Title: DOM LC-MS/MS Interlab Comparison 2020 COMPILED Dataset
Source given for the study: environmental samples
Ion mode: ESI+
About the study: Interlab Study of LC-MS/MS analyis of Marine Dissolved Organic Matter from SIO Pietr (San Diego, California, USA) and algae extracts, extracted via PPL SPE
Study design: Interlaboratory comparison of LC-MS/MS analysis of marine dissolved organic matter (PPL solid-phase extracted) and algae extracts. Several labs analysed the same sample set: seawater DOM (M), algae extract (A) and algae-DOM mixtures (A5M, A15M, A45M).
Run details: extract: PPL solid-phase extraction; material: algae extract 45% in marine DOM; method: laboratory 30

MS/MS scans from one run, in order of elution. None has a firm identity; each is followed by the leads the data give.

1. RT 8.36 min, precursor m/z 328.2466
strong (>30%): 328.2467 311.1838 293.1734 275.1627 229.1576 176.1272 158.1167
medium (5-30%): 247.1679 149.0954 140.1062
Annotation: [M+H]+ of C18H33NO4; probably CC(C)CC1NC(=O)CCCCCCCC(C)OC(=O)CC1O or a near isomer.
Annotated peaks: 328.2467 C18H34NO4+ precursor; 247.1679 C16H23O2+ (loss of C2H11NO2); 229.1576 C16H21O+ (loss of C2H13NO3); 176.1272 C8H18NO3+ (loss of C10H16O); 158.1167 C8H16NO2+ (loss of C10H18O2); 149.0954 C10H13O+ (loss of C8H21NO3); 140.1062 C8H14NO+ (loss of C10H20O3)

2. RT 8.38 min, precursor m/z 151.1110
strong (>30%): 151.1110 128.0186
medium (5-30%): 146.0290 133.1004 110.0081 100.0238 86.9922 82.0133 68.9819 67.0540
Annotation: Composition C10H15O+; not identified further.

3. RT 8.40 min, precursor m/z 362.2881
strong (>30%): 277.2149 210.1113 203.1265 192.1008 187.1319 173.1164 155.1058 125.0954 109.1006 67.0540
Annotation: Probably FA 19:1;O3, C19H36O5, as [M+NH4]+.
Annotated peaks: 277.2149 C18H29O2+ (loss of CH11NO3); 203.1265 C10H19O4+ (loss of C9H21NO); 187.1319 C10H19O3+ (loss of C9H21NO2); 173.1164 C9H17O3+ (loss of C10H23NO2); 155.1058 C9H15O2+; 125.0954 C8H13O+; 109.1006 C8H13+; 67.0540 C5H7+

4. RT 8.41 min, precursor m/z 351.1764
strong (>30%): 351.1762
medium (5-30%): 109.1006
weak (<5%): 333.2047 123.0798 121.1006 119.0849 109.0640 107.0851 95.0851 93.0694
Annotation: Tentative composition C17H28NaO6+.
Annotated peaks: 351.1762 C17H28NaO6+ precursor; 123.0798 C8H11O+; 121.1006 C9H13+; 119.0849 C9H11+; 109.1006 C8H13+; 109.0640 C7H9O+; 107.0851 C8H11+; 95.0851 C7H11+; 93.0694 C7H9+

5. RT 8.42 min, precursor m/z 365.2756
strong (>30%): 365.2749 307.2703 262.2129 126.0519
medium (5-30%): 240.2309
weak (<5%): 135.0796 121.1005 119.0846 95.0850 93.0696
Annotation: [M+Na]+ of C19H38N2O3; probably Lauramidopropyl betaine, CCCCCCCCCCCC(=O)NCCC[N+](C)(C)CC(=O)[O-] or a near isomer. Class: Carboxylic acids and derivatives.
Annotated peaks: 365.2749 C19H38N2NaO3+ precursor; 307.2703 C17H36N2NaO+ (loss of C2H2O2); 262.2129 C15H29NNaO+ (loss of C4H9NO2); 240.2309 C15H30NO+ (loss of C4H8NNaO2); 135.0796 C9H11O+; 126.0519 C4H9NNaO2+; 121.1005 C9H13+; 119.0846 C9H11+; 95.0850 C7H11+; 93.0696 C7H9+
Ranked candidates for C19H38N2O3 [M+Na]+: Lauramidopropyl betaine, CCCCCCCCCCCC(=O)NCCC[N+](C)(C)CC(=O)[O-] 90%; other 10%

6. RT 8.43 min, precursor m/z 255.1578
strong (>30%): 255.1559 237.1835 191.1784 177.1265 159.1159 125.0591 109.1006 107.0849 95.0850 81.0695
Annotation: Mass differences fit C6H10O4 to 109.1006. Small ions: 125.0591 C7H9O2+, 109.1006 C8H13+, 107.0849 C8H11+, 95.0850 C7H11+, 81.0695 C6H9+. No confident formula. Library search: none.

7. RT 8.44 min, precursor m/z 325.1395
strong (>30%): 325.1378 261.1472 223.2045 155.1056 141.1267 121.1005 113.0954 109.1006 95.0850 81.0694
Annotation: C15H26KO5+; most likely C15H26O5 as [M+K]+. No structure assigned. Another ion of the same compound would help confirm this.
Annotated peaks: 325.1378 C15H26KO5+ precursor; 155.1056 C9H15O2+ (loss of C6H11KO3); 141.1267 C9H17O+ (loss of C6H9KO4); 121.1005 C9H13+; 113.0954 C7H13O+; 109.1006 C8H13+; 95.0850 C7H11+; 81.0694 C6H9+

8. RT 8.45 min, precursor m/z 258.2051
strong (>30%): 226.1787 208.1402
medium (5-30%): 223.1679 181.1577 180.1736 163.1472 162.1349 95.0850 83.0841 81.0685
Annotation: C14H28NO3+; most likely C14H27NO3 as [M+H]+. No structure assigned.
Annotated peaks: 226.1787 C13H24NO2+ (loss of CH4O); 223.1679 C14H23O2+ (loss of H2O + NH3); 181.1577 C12H21O+ (loss of C2H7NO2); 180.1736 C12H22N+ (loss of C2H6O3); 163.1472 C12H19+ (loss of C2H9NO3); 95.0850 C7H11+ (loss of C7H17NO3); 83.0841 C6H11+ (loss of C8H17NO3); 81.0685 C6H9+ (loss of C8H19NO3)

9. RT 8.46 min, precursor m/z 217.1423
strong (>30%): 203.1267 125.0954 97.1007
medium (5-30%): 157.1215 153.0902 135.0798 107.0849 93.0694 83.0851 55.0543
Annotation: [M+H]+ of C11H20O4, probably Dimethyl azelate, COC(=O)CCCCCCCC(=O)OC.
Annotated peaks: 203.1267 C10H19O4+ (loss of CH2); 157.1215 C9H17O2+ (*CCCCCCCC(=O)OC); 153.0902 C9H13O2+ (loss of C2H8O2); 135.0798 C9H11O+ (loss of C2H10O3); 125.0954 C8H13O+ (loss of C3H8O3); 107.0849 C8H11+ (loss of C3H10O4); 97.1007 C7H13+ (loss of C4H8O4); 93.0694 C7H9+ (loss of C4H12O4); 83.0851 C6H11+ (loss of C5H10O4); 55.0543 C4H7+ (loss of C7H14O4)
Ranked candidates for C11H20O4 [M+H]+: Dimethyl azelate, COC(=O)CCCCCCCC(=O)OC 71%; 10-Methoxy-10-oxodecanoic acid, COC(=O)CCCCCCCCC(=O)O 4%; other 25%

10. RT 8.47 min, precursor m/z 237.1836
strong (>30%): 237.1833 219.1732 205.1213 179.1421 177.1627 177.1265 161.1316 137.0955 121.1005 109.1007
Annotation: Composition C15H25O2+; not identified further. Class: Prenol lipids.
Annotated peaks: 237.1833 C15H25O2+ precursor; 219.1732 C15H23O+ (loss of H2O); 179.1421 C12H19O+ (loss of C3H6O); 177.1627 C13H21+ (loss of C2H4O2); 177.1265 C12H17O+ (loss of C3H8O); 161.1316 C12H17+ (loss of C3H8O2); 137.0955 C9H13O+ (loss of C6H12O); 121.1005 C9H13+ (loss of C6H12O2); 109.1007 C8H13+ (loss of C7H12O2)

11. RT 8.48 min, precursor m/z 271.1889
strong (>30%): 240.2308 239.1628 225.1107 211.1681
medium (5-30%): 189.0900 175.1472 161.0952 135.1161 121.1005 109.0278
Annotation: C15H27O4+; most likely C15H26O4 as [M+H]+. No structure assigned.
Annotated peaks: 239.1628 C14H23O3+ (loss of CH4O); 211.1681 C13H23O2+ (loss of C2H4O2); 175.1472 C13H19+ (loss of C2H8O4); 135.1161 C10H15+ (loss of C5H12O4); 121.1005 C9H13+ (loss of C6H14O4); 109.0278 C6H5O2+ (loss of C9H22O2)

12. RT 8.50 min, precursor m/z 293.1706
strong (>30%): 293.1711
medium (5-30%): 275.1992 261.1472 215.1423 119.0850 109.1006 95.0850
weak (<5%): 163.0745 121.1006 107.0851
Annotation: C15H26NaO4+; most likely C15H26O4 as [M+Na]+. No structure assigned. Another ion of the same compound would help confirm this.
Annotated peaks: 293.1711 C15H26NaO4+ precursor; 215.1423 C15H19O+ (loss of H7NaO3); 121.1006 C9H13+ (loss of C6H13NaO4); 119.0850 C9H11+ (loss of C6H15NaO4); 109.1006 C8H13+ (loss of C7H13NaO4); 107.0851 C8H11+ (loss of C7H15NaO4); 95.0850 C7H11+ (loss of C8H15NaO4)

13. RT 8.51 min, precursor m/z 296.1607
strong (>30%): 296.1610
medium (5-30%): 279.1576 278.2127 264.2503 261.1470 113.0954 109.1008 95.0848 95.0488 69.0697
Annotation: Tentative composition C13H27ClNO4+. Another ion of the same compound would help confirm this.
Annotated peaks: 296.1610 C13H27ClNO4+ precursor; 113.0954 C7H13O+ (loss of C6H14ClNO3); 109.1008 C8H13+ (loss of C5H14ClNO4); 95.0848 C7H11+; 95.0488 C6H7O+; 69.0697 C5H9+

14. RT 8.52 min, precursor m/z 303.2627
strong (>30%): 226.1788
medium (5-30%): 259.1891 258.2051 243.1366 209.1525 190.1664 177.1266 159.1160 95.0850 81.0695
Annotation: Mass differences fit C2H7N to 258.2051. Small ions: 95.0850 C7H11+, 81.0695 C6H9+. Tentative formulas, best first: C16H35N2O3+, score 0.22. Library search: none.

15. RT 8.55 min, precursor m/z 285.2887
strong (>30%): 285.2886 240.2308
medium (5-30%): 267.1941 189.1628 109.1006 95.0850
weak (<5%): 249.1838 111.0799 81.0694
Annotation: [M+H]+ of C17H36N2O; probably N-[3-(Dimethylamino)propyl]dodecanamide, CCCCCCCCCCCC(=O)NCCCN(C)C or a near isomer.
Annotated peaks: 285.2886 C17H37N2O+ precursor; 240.2308 C15H30NO+ (loss of C2H7N); 111.0799 C7H11O+ (loss of C10H26N2); 109.1006 C8H13+ (loss of C9H24N2O); 95.0850 C7H11+ (loss of C10H26N2O)
Ranked candidates for C17H36N2O [M+H]+: N-[3-(Dimethylamino)propyl]dodecanamide, CCCCCCCCCCCC(=O)NCCCN(C)C 73%; other 27%

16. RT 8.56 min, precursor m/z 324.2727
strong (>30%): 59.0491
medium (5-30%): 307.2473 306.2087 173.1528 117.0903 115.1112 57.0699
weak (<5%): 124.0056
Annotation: C16H38NO5+; most likely C16H34O5 as [M+NH4]+. No structure assigned.
Annotated peaks: 173.1528 C10H21O2+ (loss of C6H17NO3); 117.0903 C6H13O2+; 115.1112 C7H15O+; 59.0491 C3H7O+; 57.0699 C4H9+
Ranked candidates for C16H34O5 [M+NH4]+: CCCCOCC(C)OCC(C)OCC(C)OCC(C)O 30%; 3-[3-[3-(3-butoxypropoxy)propoxy]propoxy]propan-1-ol, CCCCOCCCOCCCOCCCOCCCO 21%; 2-[2-[2-(2-butoxypropoxy)propoxy]propoxy]propan-1-ol, CCCCOC(C)COC(C)COC(C)COC(C)CO 7%; other 42%

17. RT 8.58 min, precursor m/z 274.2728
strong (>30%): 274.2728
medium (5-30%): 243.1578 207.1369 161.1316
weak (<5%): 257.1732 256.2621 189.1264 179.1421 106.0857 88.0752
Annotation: Composition C16H36NO2+; not identified further.

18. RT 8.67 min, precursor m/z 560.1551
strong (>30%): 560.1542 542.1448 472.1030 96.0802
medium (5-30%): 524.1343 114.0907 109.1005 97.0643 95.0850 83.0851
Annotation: Mass differences fit H2O to 542.1448, 2 H2O to 524.1343. Tentative formulas, best first: C27H30NO10S+, score 0.75; C18H35KNO16+, score 0.10. Under C27H30NO10S+: main product ions: 542.1448 C27H28NO9S+, 524.1343 C27H26NO8S+, 472.1030 C23H22NO8S+, 114.0907 C6H12NO+, 109.1005 C8H13+, 97.0643 C6H9O+, 96.0802 C6H10N+, 95.0850 C7H11+, 83.0851 C6H11+. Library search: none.

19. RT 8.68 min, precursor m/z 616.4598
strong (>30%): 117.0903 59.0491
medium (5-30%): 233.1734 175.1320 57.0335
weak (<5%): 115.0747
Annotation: [M+NH4]+ of C30H62O11, probably PPG (10), CC(O)COC(C)COC(C)COC(C)COC(C)COC(C)COC(C)COC(C)COC(C)COC(C)CO. Class: Organooxygen compounds.
Annotated peaks: 233.1734 C12H25O4+; 175.1320 C9H19O3+; 117.0903 C6H13O2+; 59.0491 C3H7O+; 57.0335 C3H5O+
Ranked candidates for C30H62O11 [M+NH4]+: PPG (10), CC(O)COC(C)COC(C)COC(C)COC(C)COC(C)COC(C)COC(C)COC(C)COC(C)CO 81%; CC(O)COC(C)COC(C)COC(C)COC(C)COCC(C)OCC(C)OCC(C)OCC(C)OCC(C)O 6%; other 13%

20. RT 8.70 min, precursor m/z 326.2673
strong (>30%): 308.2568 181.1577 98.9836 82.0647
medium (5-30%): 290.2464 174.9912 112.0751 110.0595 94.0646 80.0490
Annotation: C19H36NO3+; most likely C19H35NO3 as [M+H]+. No structure assigned.
Annotated peaks: 308.2568 C19H34NO2+ (loss of H2O); 290.2464 C19H32NO+ (loss of 2 H2O); 181.1577 C12H21O+ (loss of C7H15NO2); 112.0751 C6H10NO+; 110.0595 C6H8NO+; 94.0646 C6H8N+; 82.0647 C5H8N+; 80.0490 C5H6N+

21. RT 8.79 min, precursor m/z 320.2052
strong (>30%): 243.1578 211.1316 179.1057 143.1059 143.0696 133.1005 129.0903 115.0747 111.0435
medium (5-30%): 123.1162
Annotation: C15H30NO6+; most likely C15H26O6 as [M+NH4]+. No structure assigned.
Annotated peaks: 243.1578 C13H23O4+ (loss of C2H7NO2); 211.1316 C12H19O3+ (loss of C3H11NO3); 143.1059 C8H15O2+ (loss of C7H15NO4); 143.0696 C7H11O3+ (loss of C8H19NO3); 133.1005 C10H13+ (loss of C5H17NO6); 129.0903 C7H13O2+ (loss of C8H17NO4); 123.1162 C9H15+ (loss of C6H15NO6); 115.0747 C6H11O2+; 111.0435 C6H7O2+

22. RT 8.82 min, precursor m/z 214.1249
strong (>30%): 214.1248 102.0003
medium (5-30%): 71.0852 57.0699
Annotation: [M+H]+ of C11H19NOS, probably Octhilinone, CCCCCCCCn1sccc1=O.
Annotated peaks: 214.1248 C11H20NOS+ precursor; 102.0003 C3H4NOS+ (loss of C8H16); 71.0852 C5H11+ (*CCCCC); 57.0699 C4H9+ (*CCCC)
Ranked candidates for C11H19NOS [M+H]+: Octhilinone, CCCCCCCCn1sccc1=O 73%; other 27%

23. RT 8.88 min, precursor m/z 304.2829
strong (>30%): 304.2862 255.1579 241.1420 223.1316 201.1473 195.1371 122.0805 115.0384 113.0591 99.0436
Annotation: Small ions: 122.0805 C4H12NO3+, 99.0436 C5H7O2+. No confident formula. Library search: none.

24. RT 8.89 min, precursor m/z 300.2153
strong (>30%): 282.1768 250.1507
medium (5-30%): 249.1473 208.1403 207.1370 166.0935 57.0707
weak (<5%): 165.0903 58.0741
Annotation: Composition C16H30NO4+; not identified further. This scan alone may not settle the call. Much of the strong signal is not assigned to this ion.

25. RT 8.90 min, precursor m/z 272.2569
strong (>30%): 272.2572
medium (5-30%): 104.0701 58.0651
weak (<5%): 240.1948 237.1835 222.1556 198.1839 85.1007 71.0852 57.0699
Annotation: [M+H]+ of C16H33NO2; a weak lead is 2-(Dodecyldimethylammonio)acetate, CCCCCCCCCCCC[N+](C)(C)CC(=O)[O-] or something close to it. Class: Carboxylic acids and derivatives.
Annotated peaks: 272.2572 C16H34NO2+ precursor; 104.0701 C4H10NO2+ (loss of C12H24); 85.1007 C6H13+ (loss of C10H21NO2); 71.0852 C5H11+; 58.0651 C3H8N+; 57.0699 C4H9+
Ranked candidates for C16H33NO2 [M+H]+: 2-(Dodecyldimethylammonio)acetate, CCCCCCCCCCCC[N+](C)(C)CC(=O)[O-] 67%; other 33%

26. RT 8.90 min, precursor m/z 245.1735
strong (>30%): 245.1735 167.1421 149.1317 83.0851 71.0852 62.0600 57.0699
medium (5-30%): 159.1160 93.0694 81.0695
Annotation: C13H25O4+; most likely C13H24O4 as [M+H]+. No structure assigned.
Annotated peaks: 245.1735 C13H25O4+ precursor; 167.1421 C11H19O+ (loss of C2H6O3); 159.1160 C12H15+ (loss of CH10O4); 149.1317 C11H17+ (loss of C2H8O4); 93.0694 C7H9+ (loss of C6H16O4); 83.0851 C6H11+ (loss of C7H14O4); 81.0695 C6H9+ (loss of C7H16O4); 71.0852 C5H11+ (loss of C8H14O4); 57.0699 C4H9+ (loss of C9H16O4)

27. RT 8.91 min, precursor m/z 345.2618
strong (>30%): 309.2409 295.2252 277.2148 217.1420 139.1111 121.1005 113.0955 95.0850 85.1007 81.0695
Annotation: Tentatively the lipid FA 18:1;O3 methyl ester (C19H36O5, [M+H]+).
Annotated peaks: 309.2409 C19H33O3+ (loss of 2 H2O); 295.2252 C18H31O3+ (loss of CH6O2); 277.2148 C18H29O2+ (loss of CH8O3); 217.1420 C11H21O4+ (loss of C8H16O); 139.1111 C9H15O+; 121.1005 C9H13+; 113.0955 C7H13O+; 95.0850 C7H11+; 85.1007 C6H13+; 81.0695 C6H9+

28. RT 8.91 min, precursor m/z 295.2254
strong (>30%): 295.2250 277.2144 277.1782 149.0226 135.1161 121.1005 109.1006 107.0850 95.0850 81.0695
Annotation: Composition C18H31O3+; not identified further.
Annotated peaks: 295.2250 C18H31O3+ precursor; 277.2144 C18H29O2+ (loss of H2O); 135.1161 C10H15+ (loss of C8H16O3); 121.1005 C9H13+ (loss of C9H18O3); 109.1006 C8H13+ (loss of C10H18O3); 107.0850 C8H11+ (loss of C10H20O3); 95.0850 C7H11+; 81.0695 C6H9+

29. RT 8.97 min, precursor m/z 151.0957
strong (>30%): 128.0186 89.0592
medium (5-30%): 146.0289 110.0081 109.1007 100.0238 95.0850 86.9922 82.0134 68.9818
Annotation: [M+H]+ of C6H14O4; a weak lead is Triethylene glycol, OCCOCCOCCO or something close to it. Class: Organooxygen compounds.
Annotated peaks: 89.0592 C4H9O2+ (loss of C2H6O2)
Ranked candidates for C6H14O4 [M+H]+: Triethylene glycol, OCCOCCOCCO 46%; other 54%

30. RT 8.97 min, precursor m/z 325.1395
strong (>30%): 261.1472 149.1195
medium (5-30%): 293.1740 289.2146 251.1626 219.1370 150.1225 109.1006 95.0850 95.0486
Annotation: C15H26KO5+; most likely C15H26O5 as [M+K]+. No structure assigned. Another ion of the same compound would help confirm this.
Annotated peaks: 251.1626 C15H23O3+ (loss of H3KO2); 219.1370 C14H19O2+ (loss of CH7KO3); 109.1006 C8H13+; 95.0850 C7H11+; 95.0486 C6H7O+

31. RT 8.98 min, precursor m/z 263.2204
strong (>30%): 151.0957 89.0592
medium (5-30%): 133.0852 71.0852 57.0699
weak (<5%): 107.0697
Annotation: [M+H]+ of C14H30O4; best candidate, uncertain: 2-[2-(2-octoxyethoxy)ethoxy]ethanol, CCCCCCCCOCCOCCOCCO. Class: Organooxygen compounds.
Annotated peaks: 151.0957 C6H15O4+ (loss of C8H16); 107.0697 C4H11O3+ (loss of C10H20O); 71.0852 C5H11+ (loss of C9H20O4); 57.0699 C4H9+
Ranked candidates for C14H30O4 [M+H]+: 2-[2-(2-octoxyethoxy)ethoxy]ethanol, CCCCCCCCOCCOCCOCCO 59%; 2-[2-[2-(2-ethylhexoxy)ethoxy]ethoxy]ethanol, CCCCC(CC)COCCOCCOCCO 4%; other 37%

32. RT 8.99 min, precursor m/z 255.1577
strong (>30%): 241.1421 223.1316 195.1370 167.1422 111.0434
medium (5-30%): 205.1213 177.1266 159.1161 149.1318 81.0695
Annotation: C14H23O4+; most likely C14H22O4 as [M+H]+. No structure assigned.
Annotated peaks: 241.1421 C13H21O4+ (loss of CH2); 223.1316 C13H19O3+ (loss of CH4O); 205.1213 C13H17O2+ (loss of CH6O2); 195.1370 C12H19O2+ (loss of C2H4O2); 177.1266 C12H17O+ (loss of C2H6O3); 167.1422 C11H19O+ (loss of C3H4O3); 159.1161 C12H15+ (loss of C2H8O4); 149.1318 C11H17+ (loss of C3H6O4); 111.0434 C6H7O2+ (loss of C8H16O2); 81.0695 C6H9+ (loss of C8H14O4)

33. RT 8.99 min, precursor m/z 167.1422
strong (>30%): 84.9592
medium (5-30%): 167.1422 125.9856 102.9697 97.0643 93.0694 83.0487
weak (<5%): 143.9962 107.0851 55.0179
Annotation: Composition C11H19O+; not identified further. Much of the strong signal is not assigned to this ion.

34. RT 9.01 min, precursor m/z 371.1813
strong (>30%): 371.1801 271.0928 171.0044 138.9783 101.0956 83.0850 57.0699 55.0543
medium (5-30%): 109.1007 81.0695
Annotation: C15H32O8P+; most likely C15H31O8P as [M+H]+. No structure assigned.
Annotated peaks: 371.1801 C15H32O8P+ precursor; 271.0928 C9H20O7P+ (loss of C6H12O); 171.0044 C3H8O6P+; 138.9783 C2H4O5P+; 109.1007 C8H13+; 101.0956 C6H13O+; 83.0850 C6H11+; 81.0695 C6H9+; 57.0699 C4H9+; 55.0543 C4H7+
Ranked candidates for C15H31O8P [M+H]+: CCCCOCCOP(=O)(OCCOCCCC)OCC(=O)OC (in silico) 13%; other 87%
